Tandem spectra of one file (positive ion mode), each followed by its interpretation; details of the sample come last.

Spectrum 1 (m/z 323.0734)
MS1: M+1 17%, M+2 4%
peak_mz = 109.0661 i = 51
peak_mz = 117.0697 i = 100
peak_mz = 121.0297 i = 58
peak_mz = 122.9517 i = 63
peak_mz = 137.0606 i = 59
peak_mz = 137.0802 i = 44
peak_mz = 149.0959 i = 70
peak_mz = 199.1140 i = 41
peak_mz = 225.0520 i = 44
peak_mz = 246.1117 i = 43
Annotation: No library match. No confident formula. Fragments with one fitting formula: 109.0661 C7H9O+. Observed at 2.5 min. Collision energy 15.

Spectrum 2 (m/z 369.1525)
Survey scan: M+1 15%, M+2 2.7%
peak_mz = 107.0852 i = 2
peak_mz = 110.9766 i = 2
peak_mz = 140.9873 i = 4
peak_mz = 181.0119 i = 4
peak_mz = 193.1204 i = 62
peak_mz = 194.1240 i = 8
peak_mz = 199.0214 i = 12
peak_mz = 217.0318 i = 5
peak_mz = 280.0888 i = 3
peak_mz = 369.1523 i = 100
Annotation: Ion formula probably C16H26NaO8+. A better scan would help confirm this. Observed at 4.4 min. Collision energy 15.
Peak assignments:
- 193.1204 C10H18NaO2+
- 199.0214 C6H8NaO6+
- 217.0318 C6H10NaO7+
- 369.1523 C16H26NaO8+ (precursor)

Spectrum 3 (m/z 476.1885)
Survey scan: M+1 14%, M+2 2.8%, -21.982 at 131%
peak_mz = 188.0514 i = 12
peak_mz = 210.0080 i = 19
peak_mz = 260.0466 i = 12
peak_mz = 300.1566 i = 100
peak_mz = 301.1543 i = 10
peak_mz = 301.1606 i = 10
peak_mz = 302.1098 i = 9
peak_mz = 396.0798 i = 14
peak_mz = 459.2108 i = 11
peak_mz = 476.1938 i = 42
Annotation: Ion C22H31NNaO9+, likely [M+Na]+ of C22H31NO9; structure open. Another ion of the same compound would help confirm this. Observed at 4.0 min. Collision energy 15.
Peak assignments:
- 300.1566 C16H23NNaO3+
- 476.1938 C22H31NNaO9+ (precursor)

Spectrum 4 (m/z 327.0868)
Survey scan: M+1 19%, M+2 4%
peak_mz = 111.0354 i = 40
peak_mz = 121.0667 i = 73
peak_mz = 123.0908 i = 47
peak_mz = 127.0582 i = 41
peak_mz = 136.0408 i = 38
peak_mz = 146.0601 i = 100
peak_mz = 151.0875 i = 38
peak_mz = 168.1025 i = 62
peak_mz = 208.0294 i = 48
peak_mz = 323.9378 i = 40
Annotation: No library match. No confident formula. Observed at 2.2 min. Collision energy 15.

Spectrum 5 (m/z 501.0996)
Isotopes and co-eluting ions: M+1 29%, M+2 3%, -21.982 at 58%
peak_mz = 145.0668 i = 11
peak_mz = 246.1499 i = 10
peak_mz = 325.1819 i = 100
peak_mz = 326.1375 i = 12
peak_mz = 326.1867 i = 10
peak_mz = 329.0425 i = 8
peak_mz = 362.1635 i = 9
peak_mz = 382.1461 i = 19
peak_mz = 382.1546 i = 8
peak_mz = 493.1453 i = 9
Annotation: Ion formula probably C22H22NaO12+. A better scan would help confirm this. Much of the strong signal is not assigned to this ion. Observed at 2.9 min. Collision energy 15.

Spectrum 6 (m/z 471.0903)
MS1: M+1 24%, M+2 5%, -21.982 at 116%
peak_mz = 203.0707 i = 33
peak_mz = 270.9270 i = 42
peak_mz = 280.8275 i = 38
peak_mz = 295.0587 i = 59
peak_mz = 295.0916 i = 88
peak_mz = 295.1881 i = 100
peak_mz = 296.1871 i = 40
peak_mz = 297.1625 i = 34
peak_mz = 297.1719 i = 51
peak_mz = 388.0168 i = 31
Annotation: Ion formula probably C21H20NaO11+. A better scan would help confirm this. Observed at 3.9 min. Collision energy 15.

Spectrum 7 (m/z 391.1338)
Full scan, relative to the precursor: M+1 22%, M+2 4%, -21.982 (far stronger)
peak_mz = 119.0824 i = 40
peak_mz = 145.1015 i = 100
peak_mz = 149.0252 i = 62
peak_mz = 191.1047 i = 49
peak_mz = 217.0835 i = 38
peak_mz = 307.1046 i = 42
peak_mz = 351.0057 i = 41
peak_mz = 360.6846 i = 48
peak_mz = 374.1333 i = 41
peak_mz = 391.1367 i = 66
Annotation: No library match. No confident formula. Fragments with one fitting formula: 145.1015 C11H13+. Observed at 4.1 min. Collision energy 15.

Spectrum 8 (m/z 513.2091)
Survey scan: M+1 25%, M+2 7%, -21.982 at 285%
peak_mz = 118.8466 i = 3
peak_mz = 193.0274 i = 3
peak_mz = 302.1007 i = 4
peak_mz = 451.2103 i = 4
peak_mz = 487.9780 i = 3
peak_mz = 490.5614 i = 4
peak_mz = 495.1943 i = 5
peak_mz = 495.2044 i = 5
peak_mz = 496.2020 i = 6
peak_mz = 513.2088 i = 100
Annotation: Ion formula probably C26H34NaO9+. Observed at 2.8 min. Collision energy 15.

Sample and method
Mass spectrometer: Waters SYNAPT G2-S
